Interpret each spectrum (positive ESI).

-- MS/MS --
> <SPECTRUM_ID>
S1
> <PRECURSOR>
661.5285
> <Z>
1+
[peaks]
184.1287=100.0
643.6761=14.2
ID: Tentative composition C36H74N2O6P+. This scan alone may not settle the call. Some main peaks are unassigned, so the spectrum may be mixed. tR 41.9 min.

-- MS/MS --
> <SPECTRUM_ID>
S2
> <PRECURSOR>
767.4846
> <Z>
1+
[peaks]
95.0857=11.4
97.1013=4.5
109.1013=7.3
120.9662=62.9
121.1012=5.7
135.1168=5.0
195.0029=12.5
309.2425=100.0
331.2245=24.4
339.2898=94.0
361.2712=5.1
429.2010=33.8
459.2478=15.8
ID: Likely formula C40H73O10P ([M+Na]+, ion C40H73NaO10P+). Likely class: Glycerophospholipids. tR 42.0 min.
Assigned peaks: 95.0857 C7H11+; 97.1013 C7H13+; 109.1013 C8H13+; 121.1012 C9H13+; 135.1168 C10H15+; 195.0029 C3H9NaO6P+; 309.2425 C19H33O3+; 339.2898 C21H39O3+

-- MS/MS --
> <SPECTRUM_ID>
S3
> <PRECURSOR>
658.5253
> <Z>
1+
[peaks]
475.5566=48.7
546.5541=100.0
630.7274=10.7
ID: Likely inorganic or metal-containing ion. This scan alone may not settle the call. tR 42.1 min.

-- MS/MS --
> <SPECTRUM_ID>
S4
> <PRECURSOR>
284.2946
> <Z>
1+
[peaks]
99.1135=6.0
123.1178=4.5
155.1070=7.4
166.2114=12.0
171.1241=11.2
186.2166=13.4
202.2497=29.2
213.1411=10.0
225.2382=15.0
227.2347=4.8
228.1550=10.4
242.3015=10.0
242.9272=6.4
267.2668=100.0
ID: The ion is C18H38NO+. Some main peaks are unassigned, so the spectrum may be mixed. tR 42.2 min.

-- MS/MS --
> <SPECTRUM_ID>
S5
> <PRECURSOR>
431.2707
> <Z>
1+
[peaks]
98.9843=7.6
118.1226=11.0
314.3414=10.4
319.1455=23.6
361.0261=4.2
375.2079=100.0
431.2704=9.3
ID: Precursor loses C4H8 to 375.2079. Fragments with one fitting formula: 118.1226 C6H16NO+. No formula scored well. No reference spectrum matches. tR 42.3 min.

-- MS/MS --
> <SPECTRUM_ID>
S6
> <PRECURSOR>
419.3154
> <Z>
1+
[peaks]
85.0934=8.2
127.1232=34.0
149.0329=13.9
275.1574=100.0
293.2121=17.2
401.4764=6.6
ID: Tentative composition C26H43O4+. This scan alone may not settle the call. Some main peaks are unassigned, so the spectrum may be mixed. tR 42.4 min.

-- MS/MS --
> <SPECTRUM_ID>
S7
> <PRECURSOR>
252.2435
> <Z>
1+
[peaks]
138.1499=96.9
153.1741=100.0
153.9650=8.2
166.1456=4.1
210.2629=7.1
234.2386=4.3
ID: The ion is C15H30N3+. This scan alone may not settle the call. Some main peaks are unassigned, so the spectrum may be mixed. tR 42.5 min.

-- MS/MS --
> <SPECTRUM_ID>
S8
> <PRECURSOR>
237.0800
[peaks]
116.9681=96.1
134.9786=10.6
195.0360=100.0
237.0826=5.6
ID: Likely calcium adduct ion: CaC8H21O3S+. tR 42.5 min.

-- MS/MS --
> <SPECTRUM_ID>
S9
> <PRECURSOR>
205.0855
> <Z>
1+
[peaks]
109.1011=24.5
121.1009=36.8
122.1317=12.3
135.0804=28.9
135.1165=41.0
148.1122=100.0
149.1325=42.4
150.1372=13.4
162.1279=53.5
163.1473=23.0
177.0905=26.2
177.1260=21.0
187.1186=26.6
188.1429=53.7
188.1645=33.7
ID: The ion is C12H13O3+. This scan alone may not settle the call. tR 42.6 min.

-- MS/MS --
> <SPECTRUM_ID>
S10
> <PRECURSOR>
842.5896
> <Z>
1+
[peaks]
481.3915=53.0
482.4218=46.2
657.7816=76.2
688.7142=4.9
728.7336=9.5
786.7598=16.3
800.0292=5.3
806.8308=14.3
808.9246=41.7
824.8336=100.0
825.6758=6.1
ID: Tentative composition C46H85NO10P+. Some main peaks are unassigned, so the spectrum may be mixed. tR 42.7 min.

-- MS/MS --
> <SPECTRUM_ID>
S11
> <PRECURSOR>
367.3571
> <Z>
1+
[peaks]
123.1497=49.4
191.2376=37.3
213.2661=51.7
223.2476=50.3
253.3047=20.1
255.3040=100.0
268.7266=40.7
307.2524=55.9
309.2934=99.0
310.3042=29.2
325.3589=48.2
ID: Tentatively the lipid FA 24:1 (C24H46O2, [M+H]+). Some main peaks are unassigned, so the spectrum may be mixed. tR 42.7 min.

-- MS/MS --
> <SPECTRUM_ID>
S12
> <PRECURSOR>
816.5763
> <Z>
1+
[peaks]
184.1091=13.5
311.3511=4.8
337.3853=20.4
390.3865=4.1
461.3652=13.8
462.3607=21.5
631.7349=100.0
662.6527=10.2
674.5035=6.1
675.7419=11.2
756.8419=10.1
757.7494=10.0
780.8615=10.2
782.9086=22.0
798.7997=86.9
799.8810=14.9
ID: Tentative composition C44H83NO10P+. This scan alone may not settle the call. Some main peaks are unassigned, so the spectrum may be mixed. tR 42.7 min.

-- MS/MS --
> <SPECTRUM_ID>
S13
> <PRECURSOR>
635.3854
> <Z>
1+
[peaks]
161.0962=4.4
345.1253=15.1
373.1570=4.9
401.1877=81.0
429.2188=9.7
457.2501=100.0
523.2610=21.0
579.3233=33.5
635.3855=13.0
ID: Precursor loses C4H8 to 579.3233. Candidate ion formulas, none certain: C39H56O5P+ (100% of fragment height). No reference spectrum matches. tR 42.8 min.

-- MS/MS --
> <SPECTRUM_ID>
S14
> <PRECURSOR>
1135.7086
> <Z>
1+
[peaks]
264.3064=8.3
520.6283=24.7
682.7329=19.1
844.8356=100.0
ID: Tentative composition C57H103N2O20+. This scan alone may not settle the call. Some main peaks are unassigned, so the spectrum may be mixed. tR 42.8 min.

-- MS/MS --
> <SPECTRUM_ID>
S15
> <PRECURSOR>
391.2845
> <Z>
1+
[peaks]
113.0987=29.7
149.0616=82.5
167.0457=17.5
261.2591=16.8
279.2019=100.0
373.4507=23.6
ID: Tentative composition C24H39O4+. Some main peaks are unassigned, so the spectrum may be mixed. tR 43.0 min.

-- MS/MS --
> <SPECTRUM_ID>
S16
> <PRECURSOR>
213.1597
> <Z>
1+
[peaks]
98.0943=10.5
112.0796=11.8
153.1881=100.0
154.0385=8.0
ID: Tentative composition C11H21N2O2+. This scan alone may not settle the call. Some main peaks are unassigned, so the spectrum may be mixed. tR 43.0 min.

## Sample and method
Source: Homo sapiens
Instrument: LTQ Orbitrap Velos
Method: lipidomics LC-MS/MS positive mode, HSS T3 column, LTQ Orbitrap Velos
Material: primary human airway epithelial cells
Treatment: mock infection
Time: 12 h
Dataset: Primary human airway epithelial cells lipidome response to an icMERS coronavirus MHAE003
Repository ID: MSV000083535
